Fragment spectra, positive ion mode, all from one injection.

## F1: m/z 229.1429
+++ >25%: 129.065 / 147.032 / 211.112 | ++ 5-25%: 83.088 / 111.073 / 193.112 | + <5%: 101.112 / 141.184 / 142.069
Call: Best ion formula, uncertain: C12H21O4+. A better scan would help confirm this. Some main peaks are unassigned, so the spectrum may be mixed. Retention time: 398 s.

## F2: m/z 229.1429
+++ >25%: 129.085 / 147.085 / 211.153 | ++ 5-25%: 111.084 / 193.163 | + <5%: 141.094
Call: Best ion formula, uncertain: C12H21O4+. A better scan would help confirm this. Some main peaks are unassigned, so the spectrum may be mixed. Retention time: 401 s.

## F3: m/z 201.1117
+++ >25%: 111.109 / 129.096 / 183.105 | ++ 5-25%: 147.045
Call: Best ion formula, uncertain: C10H17O4+. A better scan would help confirm this. Some main peaks are unassigned, so the spectrum may be mixed. Retention time: 399 s.

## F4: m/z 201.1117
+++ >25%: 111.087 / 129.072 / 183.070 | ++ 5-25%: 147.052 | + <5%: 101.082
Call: Best ion formula, uncertain: C10H17O4+. A better scan would help confirm this. Some main peaks are unassigned, so the spectrum may be mixed. Retention time: 388 s.

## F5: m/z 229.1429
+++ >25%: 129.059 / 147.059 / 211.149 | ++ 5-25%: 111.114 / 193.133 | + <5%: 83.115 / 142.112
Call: The ion is C12H21O4+. A better scan would help confirm this. Some main peaks are unassigned, so the spectrum may be mixed. Retention time: 390 s.

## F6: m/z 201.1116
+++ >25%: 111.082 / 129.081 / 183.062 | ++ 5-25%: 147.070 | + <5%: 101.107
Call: Best ion formula, uncertain: C10H17O4+. A better scan would help confirm this. Some main peaks are unassigned, so the spectrum may be mixed. Retention time: 401 s.

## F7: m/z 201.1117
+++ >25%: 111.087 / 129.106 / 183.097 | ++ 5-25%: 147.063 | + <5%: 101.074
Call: Best ion formula, uncertain: C10H17O4+. A better scan would help confirm this. Some main peaks are unassigned, so the spectrum may be mixed. Retention time: 396 s.

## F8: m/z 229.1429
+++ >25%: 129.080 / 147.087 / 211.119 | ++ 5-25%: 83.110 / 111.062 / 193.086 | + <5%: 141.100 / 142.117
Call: The ion is C12H21O4+. A better scan would help confirm this. Some main peaks are unassigned, so the spectrum may be mixed. Retention time: 402 s.

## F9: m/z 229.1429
+++ >25%: 129.076 / 147.059 / 211.132 [C12H19O3+ loss of H2O] | ++ 5-25%: 83.115 / 111.095 / 193.090 | + <5%: 101.115 / 141.083 / 142.123
Call: Best ion formula, uncertain: C12H21O4+. A better scan would help confirm this. Confidence 0.86. Retention time: 400 s.

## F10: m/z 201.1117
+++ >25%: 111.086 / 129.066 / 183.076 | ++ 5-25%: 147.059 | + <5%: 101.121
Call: Best ion formula, uncertain: C10H17O4+. A better scan would help confirm this. Some main peaks are unassigned, so the spectrum may be mixed. Retention time: 390 s.

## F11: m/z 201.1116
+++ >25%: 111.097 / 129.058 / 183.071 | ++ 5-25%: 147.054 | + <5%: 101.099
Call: Best ion formula, uncertain: C10H17O4+. A better scan would help confirm this. Some main peaks are unassigned, so the spectrum may be mixed. Retention time: 391 s.

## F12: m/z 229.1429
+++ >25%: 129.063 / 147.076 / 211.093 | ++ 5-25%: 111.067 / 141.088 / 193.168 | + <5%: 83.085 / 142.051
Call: Best ion formula, uncertain: C12H21O4+. A better scan would help confirm this. Some main peaks are unassigned, so the spectrum may be mixed. Retention time: 392 s.

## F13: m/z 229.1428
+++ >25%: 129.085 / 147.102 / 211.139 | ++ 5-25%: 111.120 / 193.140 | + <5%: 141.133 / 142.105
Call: Best ion formula, uncertain: C12H21O4+. A better scan would help confirm this. Some main peaks are unassigned, so the spectrum may be mixed. Retention time: 397 s.

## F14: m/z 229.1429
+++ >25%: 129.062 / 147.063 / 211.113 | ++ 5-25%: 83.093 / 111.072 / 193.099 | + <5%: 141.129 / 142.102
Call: The ion is C12H21O4+. A better scan would help confirm this. Some main peaks are unassigned, so the spectrum may be mixed. Retention time: 387 s.

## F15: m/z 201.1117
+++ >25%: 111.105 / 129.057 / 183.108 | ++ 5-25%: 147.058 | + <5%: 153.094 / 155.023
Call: Best ion formula, uncertain: C10H17O4+. A better scan would help confirm this. Some main peaks are unassigned, so the spectrum may be mixed. Retention time: 389 s.

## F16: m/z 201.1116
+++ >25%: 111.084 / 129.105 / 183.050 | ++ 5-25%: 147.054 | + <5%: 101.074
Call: Best ion formula, uncertain: C10H17O4+. A better scan would help confirm this. Some main peaks are unassigned, so the spectrum may be mixed. Retention time: 393 s.

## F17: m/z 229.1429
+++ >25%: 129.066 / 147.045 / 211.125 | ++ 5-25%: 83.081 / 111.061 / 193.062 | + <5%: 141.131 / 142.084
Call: Best ion formula, uncertain: C12H21O4+. A better scan would help confirm this. Some main peaks are unassigned, so the spectrum may be mixed. Retention time: 396 s.

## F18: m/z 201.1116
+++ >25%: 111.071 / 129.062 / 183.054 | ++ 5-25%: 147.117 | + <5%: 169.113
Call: Best ion formula, uncertain: C10H17O4+. A better scan would help confirm this. Some main peaks are unassigned, so the spectrum may be mixed. Retention time: 400 s.

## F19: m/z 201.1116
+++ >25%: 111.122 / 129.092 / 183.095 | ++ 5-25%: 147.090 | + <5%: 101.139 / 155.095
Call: Best ion formula, uncertain: C10H17O4+. A better scan would help confirm this. Some main peaks are unassigned, so the spectrum may be mixed. Retention time: 395 s.

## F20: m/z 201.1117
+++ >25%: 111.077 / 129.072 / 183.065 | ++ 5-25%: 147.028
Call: Best ion formula, uncertain: C10H17O4+. A better scan would help confirm this. Some main peaks are unassigned, so the spectrum may be mixed. Retention time: 387 s.

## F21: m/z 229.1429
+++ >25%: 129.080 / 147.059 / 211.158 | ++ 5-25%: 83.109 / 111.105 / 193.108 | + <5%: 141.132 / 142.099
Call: Best ion formula, uncertain: C12H21O4+. A better scan would help confirm this. Some main peaks are unassigned, so the spectrum may be mixed. Retention time: 391 s.

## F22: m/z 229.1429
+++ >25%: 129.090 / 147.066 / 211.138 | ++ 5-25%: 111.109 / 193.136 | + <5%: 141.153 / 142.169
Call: Best ion formula, uncertain: C12H21O4+. A better scan would help confirm this. Some main peaks are unassigned, so the spectrum may be mixed. Retention time: 389 s.

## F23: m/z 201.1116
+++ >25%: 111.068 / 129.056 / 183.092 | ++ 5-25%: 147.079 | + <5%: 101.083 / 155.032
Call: Best ion formula, uncertain: C10H17O4+. A better scan would help confirm this. Some main peaks are unassigned, so the spectrum may be mixed. Retention time: 394 s.

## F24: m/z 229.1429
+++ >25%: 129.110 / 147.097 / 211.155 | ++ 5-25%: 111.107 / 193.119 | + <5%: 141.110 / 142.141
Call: Best ion formula, uncertain: C12H21O4+. A better scan would help confirm this. Some main peaks are unassigned, so the spectrum may be mixed. Retention time: 395 s.

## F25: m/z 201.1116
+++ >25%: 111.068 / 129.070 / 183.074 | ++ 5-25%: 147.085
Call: Best ion formula, uncertain: C10H17O4+. A better scan would help confirm this. Some main peaks are unassigned, so the spectrum may be mixed. Retention time: 397 s.

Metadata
Species: Homo sapiens
Mass spectrometer: LTQ Orbitrap Velos (Thermo Scientific)
Study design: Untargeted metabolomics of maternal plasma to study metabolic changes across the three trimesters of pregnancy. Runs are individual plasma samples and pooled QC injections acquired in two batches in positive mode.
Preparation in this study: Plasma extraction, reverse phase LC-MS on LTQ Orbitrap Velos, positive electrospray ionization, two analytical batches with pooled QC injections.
Material: maternal plasma
Study: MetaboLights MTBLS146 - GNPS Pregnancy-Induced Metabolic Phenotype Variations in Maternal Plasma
Tags: Homo sapiens
MassIVE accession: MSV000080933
